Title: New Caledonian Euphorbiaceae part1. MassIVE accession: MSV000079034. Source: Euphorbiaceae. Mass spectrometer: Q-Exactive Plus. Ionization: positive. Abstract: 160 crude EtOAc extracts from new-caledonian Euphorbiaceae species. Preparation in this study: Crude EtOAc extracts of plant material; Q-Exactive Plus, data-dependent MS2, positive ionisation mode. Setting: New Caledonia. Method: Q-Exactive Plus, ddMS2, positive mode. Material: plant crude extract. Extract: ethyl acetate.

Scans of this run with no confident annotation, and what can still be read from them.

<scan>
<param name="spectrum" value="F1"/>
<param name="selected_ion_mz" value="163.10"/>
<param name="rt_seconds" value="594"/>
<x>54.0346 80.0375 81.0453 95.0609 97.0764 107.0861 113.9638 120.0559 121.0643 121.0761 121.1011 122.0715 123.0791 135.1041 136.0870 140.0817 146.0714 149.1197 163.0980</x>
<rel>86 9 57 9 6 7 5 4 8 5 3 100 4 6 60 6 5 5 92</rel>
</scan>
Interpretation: Small ions: 122.0715 C6H8N3+, 107.0861 C8H11+, 95.0609 C5H7N2+, 81.0453 C4H5N2+.

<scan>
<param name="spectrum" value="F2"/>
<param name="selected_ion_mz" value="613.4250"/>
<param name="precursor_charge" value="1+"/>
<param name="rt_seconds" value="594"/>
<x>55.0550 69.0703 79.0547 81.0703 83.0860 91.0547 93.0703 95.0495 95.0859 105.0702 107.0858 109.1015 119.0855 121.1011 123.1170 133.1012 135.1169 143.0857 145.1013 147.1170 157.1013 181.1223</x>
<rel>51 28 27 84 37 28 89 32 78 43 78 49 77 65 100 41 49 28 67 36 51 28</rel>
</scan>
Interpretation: Small ions: 157.1013 C12H13+, 143.0857 C11H11+, 119.0855 C9H11+, 109.1015 C8H13+, 107.0858 C8H11+, 105.0702 C8H9+, 95.0859 C7H11+, 95.0495 C6H7O+, 93.0703 C7H9+, 91.0547 C7H7+, 83.0860 C6H11+, 81.0703 C6H9+, 79.0547 C6H7+, 69.0703 C5H9+. Commonly read as 91.0547 (benzyl or tropylium), though other structures fit.

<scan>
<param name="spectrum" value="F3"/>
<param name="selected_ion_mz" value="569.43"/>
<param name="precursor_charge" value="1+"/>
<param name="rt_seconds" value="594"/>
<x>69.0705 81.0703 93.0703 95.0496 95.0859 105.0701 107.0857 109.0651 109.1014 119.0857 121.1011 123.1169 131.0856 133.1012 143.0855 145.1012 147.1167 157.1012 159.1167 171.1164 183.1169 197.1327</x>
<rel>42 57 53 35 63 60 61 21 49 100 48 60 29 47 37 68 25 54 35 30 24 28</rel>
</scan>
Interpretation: Small ions: 171.1164 C13H15+, 159.1167 C12H15+, 157.1012 C12H13+, 143.0855 C11H11+, 131.0856 C10H11+, 119.0857 C9H11+, 109.1014 C8H13+, 109.0651 C7H9O+, 107.0857 C8H11+, 105.0701 C8H9+, 95.0859 C7H11+, 95.0496 C6H7O+, 93.0703 C7H9+, 81.0703 C6H9+, 69.0705 C5H9+.

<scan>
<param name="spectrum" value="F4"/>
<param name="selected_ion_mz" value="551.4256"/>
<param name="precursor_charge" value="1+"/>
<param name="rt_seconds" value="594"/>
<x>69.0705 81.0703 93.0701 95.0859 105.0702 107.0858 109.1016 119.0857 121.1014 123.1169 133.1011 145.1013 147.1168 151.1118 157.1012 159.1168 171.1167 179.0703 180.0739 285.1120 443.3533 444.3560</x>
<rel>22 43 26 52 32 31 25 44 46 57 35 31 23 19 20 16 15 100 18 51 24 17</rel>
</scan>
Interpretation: Small ions: 171.1167 C13H15+, 159.1168 C12H15+, 157.1012 C12H13+, 151.1118 C10H15O+, 119.0857 C9H11+, 109.1016 C8H13+, 107.0858 C8H11+, 105.0702 C8H9+, 95.0859 C7H11+, 93.0701 C7H9+, 81.0703 C6H9+, 69.0705 C5H9+.

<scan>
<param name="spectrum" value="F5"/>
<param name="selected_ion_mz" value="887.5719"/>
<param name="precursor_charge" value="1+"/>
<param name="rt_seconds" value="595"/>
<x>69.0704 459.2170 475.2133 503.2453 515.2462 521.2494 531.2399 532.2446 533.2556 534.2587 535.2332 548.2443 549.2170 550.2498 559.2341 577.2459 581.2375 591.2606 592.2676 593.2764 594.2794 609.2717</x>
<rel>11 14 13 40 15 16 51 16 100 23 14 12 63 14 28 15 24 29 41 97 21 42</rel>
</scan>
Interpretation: Small ions: 69.0704 C5H9+.

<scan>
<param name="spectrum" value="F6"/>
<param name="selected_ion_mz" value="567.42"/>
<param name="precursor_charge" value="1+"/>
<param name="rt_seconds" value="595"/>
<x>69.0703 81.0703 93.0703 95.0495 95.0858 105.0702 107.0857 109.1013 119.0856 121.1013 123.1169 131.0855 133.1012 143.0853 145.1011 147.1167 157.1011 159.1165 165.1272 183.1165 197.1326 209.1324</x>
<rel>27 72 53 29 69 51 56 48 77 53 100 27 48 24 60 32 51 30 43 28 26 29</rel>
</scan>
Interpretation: Small ions: 165.1272 C11H17O+, 159.1165 C12H15+, 157.1011 C12H13+, 143.0853 C11H11+, 131.0855 C10H11+, 119.0856 C9H11+, 109.1013 C8H13+, 107.0857 C8H11+, 105.0702 C8H9+, 95.0858 C7H11+, 95.0495 C6H7O+, 93.0703 C7H9+, 81.0703 C6H9+, 69.0703 C5H9+.

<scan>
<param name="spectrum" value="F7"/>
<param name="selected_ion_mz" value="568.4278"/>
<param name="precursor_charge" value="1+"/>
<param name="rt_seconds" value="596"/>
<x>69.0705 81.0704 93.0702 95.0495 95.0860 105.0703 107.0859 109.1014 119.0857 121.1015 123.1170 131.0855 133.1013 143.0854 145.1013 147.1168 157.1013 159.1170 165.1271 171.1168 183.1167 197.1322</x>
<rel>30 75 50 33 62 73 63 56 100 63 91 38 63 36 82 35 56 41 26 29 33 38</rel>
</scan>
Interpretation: Small ions: 171.1168 C13H15+, 159.1170 C12H15+, 157.1013 C12H13+, 143.0854 C11H11+, 131.0855 C10H11+, 119.0857 C9H11+, 109.1014 C8H13+, 107.0859 C8H11+, 105.0703 C8H9+, 95.0860 C7H11+, 95.0495 C6H7O+, 93.0702 C7H9+, 81.0704 C6H9+, 69.0705 C5H9+.

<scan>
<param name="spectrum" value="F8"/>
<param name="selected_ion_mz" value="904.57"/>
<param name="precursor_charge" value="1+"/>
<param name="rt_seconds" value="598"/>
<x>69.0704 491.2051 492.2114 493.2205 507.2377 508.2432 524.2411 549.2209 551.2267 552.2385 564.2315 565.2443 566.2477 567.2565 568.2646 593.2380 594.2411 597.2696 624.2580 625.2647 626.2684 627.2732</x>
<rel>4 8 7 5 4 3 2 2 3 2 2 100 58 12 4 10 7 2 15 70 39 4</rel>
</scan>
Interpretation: Ion formula probably C55H75N4O7+. Likely class: Tetrapyrroles and derivatives. The selected precursor is its M+1 isotope peak. Confidence 0.71.

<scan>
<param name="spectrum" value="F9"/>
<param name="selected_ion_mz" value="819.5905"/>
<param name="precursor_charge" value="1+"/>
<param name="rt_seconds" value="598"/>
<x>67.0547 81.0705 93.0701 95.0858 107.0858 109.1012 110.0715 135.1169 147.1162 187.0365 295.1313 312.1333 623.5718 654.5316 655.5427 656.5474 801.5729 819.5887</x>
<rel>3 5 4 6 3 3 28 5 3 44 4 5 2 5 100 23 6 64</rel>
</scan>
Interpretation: Small ions: 110.0715 C5H8N3+, 95.0858 C7H11+, 81.0705 C6H9+. Commonly read as 110.0715 (histidine immonium), though other structures fit.

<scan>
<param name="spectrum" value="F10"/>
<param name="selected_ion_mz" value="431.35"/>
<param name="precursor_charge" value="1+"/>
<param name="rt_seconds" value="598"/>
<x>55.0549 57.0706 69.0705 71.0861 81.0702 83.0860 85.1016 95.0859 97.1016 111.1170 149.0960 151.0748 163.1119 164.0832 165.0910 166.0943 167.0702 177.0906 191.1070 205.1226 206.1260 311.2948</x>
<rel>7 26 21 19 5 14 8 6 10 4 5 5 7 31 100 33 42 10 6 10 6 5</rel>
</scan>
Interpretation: Small ions: 163.1119 C11H15O+, 97.1016 C7H13+, 95.0859 C7H11+, 85.1016 C6H13+, 83.0860 C6H11+, 81.0702 C6H9+, 71.0861 C5H11+, 69.0705 C5H9+, 57.0706 C4H9+.

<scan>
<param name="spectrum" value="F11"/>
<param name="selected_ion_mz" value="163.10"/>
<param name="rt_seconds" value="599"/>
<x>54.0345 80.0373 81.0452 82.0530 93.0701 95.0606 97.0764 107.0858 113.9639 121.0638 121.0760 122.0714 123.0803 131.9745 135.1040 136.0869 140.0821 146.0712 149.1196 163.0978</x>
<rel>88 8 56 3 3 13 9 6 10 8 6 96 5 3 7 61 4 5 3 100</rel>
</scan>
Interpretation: Small ions: 123.0803 C8H11O+, 107.0858 C8H11+, 95.0606 C5H7N2+, 81.0452 C4H5N2+.

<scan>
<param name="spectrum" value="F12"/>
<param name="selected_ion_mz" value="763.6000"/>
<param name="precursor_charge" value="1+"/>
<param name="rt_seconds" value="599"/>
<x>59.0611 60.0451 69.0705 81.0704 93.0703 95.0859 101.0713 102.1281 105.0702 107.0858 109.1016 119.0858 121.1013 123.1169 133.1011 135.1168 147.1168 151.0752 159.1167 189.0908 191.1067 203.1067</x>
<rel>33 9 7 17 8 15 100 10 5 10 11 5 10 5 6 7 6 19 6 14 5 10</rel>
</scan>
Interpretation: Small ions: 159.1167 C12H15+, 119.0858 C9H11+, 109.1016 C8H13+, 107.0858 C8H11+, 105.0702 C8H9+, 102.1281 C6H16N+, 101.0713 C4H9N2O+, 95.0859 C7H11+, 93.0703 C7H9+, 81.0704 C6H9+, 69.0705 C5H9+, 60.0451 C2H6NO+, 59.0611 C2H7N2+.

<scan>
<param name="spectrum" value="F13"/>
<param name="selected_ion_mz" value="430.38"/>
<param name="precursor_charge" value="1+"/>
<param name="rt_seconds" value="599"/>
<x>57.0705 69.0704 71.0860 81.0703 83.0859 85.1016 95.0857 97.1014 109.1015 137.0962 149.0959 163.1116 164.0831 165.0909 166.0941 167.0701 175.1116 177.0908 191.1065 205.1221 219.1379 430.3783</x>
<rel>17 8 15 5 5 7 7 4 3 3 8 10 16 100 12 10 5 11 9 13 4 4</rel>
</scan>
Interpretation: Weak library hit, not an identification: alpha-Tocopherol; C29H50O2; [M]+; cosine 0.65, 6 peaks. Small ions: 163.1116 C11H15O+, 149.0959 C10H13O+, 95.0857 C7H11+, 85.1016 C6H13+, 83.0859 C6H11+, 71.0860 C5H11+, 69.0704 C5H9+, 57.0705 C4H9+.

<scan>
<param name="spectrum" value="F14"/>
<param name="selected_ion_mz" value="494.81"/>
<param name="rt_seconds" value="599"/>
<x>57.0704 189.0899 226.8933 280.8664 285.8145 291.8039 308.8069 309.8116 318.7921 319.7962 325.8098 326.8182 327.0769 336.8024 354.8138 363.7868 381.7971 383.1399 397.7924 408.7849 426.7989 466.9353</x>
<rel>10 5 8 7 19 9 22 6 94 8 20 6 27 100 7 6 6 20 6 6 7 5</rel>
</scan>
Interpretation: Likely inorganic or metal-containing ion. Confidence 0.80.

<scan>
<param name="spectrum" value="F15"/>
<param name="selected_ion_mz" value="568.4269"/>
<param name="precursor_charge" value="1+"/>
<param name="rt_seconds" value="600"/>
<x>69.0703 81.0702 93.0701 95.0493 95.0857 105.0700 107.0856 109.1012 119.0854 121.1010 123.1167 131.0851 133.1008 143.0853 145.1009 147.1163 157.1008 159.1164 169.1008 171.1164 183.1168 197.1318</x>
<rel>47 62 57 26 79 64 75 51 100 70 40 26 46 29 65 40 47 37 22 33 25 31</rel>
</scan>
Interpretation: Small ions: 171.1164 C13H15+, 169.1008 C13H13+, 159.1164 C12H15+, 157.1008 C12H13+, 143.0853 C11H11+, 131.0851 C10H11+, 119.0854 C9H11+, 109.1012 C8H13+, 107.0856 C8H11+, 105.0700 C8H9+, 95.0857 C7H11+, 95.0493 C6H7O+, 93.0701 C7H9+, 81.0702 C6H9+, 69.0703 C5H9+.

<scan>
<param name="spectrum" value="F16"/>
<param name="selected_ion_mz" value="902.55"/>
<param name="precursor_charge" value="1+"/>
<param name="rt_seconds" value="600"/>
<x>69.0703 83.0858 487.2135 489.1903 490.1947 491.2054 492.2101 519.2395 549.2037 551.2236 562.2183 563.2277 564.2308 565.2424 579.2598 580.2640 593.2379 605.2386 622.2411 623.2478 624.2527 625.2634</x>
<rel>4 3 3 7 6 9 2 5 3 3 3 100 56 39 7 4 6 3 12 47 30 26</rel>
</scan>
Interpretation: Ion formula probably C55H73N4O7+. The selected precursor is its M+1 isotope peak.

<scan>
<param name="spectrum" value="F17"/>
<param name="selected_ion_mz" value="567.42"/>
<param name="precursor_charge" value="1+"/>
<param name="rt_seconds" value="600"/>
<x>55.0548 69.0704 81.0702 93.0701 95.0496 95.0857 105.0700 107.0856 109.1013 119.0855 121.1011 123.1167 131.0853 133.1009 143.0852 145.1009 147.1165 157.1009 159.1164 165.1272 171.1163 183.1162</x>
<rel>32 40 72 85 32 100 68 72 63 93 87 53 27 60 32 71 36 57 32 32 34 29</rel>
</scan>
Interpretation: Small ions: 165.1272 C11H17O+, 159.1164 C12H15+, 157.1009 C12H13+, 143.0852 C11H11+, 131.0853 C10H11+, 119.0855 C9H11+, 109.1013 C8H13+, 107.0856 C8H11+, 105.0700 C8H9+, 95.0857 C7H11+, 95.0496 C6H7O+, 93.0701 C7H9+, 81.0702 C6H9+, 69.0704 C5H9+, 55.0548 C4H7+.

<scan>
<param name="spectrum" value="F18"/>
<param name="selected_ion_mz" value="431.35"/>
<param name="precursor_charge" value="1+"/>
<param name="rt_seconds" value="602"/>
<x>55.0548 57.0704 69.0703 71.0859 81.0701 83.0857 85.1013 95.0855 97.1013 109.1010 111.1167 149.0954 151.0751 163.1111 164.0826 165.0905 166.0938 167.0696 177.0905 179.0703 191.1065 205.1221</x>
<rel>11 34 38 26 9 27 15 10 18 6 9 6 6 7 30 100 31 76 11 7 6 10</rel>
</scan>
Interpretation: Small ions: 111.1167 C8H15+, 109.1010 C8H13+, 97.1013 C7H13+, 95.0855 C7H11+, 85.1013 C6H13+, 83.0857 C6H11+, 81.0701 C6H9+, 71.0859 C5H11+, 69.0703 C5H9+, 57.0704 C4H9+, 55.0548 C4H7+.

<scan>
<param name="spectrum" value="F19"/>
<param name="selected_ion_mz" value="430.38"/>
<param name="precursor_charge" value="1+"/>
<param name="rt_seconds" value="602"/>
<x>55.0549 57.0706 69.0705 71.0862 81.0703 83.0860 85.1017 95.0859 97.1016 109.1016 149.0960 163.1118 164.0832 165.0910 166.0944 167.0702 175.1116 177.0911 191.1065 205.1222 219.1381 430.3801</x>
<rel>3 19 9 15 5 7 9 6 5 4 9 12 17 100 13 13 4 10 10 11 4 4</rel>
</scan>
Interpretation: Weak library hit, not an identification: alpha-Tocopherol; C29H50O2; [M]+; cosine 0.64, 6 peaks. Small ions: 163.1118 C11H15O+, 149.0960 C10H13O+, 95.0859 C7H11+, 85.1017 C6H13+, 83.0860 C6H11+, 71.0862 C5H11+, 69.0705 C5H9+.

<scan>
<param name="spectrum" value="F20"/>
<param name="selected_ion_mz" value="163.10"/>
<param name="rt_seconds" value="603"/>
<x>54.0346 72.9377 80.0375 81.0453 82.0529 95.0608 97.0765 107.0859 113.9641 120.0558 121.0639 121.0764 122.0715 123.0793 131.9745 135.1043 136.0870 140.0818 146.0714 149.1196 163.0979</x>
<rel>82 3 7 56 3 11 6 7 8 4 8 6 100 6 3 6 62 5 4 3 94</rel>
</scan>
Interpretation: Small ions: 122.0715 C6H8N3+, 121.0764 C7H9N2+, 107.0859 C8H11+, 95.0608 C5H7N2+, 81.0453 C4H5N2+.

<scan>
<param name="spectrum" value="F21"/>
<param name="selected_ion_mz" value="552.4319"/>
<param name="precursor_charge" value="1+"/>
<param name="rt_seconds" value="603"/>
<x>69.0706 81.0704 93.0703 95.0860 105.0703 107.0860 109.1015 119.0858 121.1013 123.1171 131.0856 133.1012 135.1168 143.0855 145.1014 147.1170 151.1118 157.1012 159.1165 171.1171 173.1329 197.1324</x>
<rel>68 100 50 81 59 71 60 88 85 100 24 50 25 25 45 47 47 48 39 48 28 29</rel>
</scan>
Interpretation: Small ions: 173.1329 C13H17+, 171.1171 C13H15+, 159.1165 C12H15+, 157.1012 C12H13+, 151.1118 C10H15O+, 143.0855 C11H11+, 131.0856 C10H11+, 119.0858 C9H11+, 109.1015 C8H13+, 107.0860 C8H11+, 105.0703 C8H9+, 95.0860 C7H11+, 93.0703 C7H9+, 81.0704 C6H9+.

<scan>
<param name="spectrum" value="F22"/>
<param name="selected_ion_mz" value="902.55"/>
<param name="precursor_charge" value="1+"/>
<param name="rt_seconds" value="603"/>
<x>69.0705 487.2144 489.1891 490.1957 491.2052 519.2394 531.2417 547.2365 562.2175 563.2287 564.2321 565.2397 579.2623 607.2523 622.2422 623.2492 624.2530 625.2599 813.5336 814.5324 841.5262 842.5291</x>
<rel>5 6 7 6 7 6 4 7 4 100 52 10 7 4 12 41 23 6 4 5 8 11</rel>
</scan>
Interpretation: Ion formula probably C55H73N4O7+. The selected precursor is its M+1 isotope peak. Confidence 0.66.
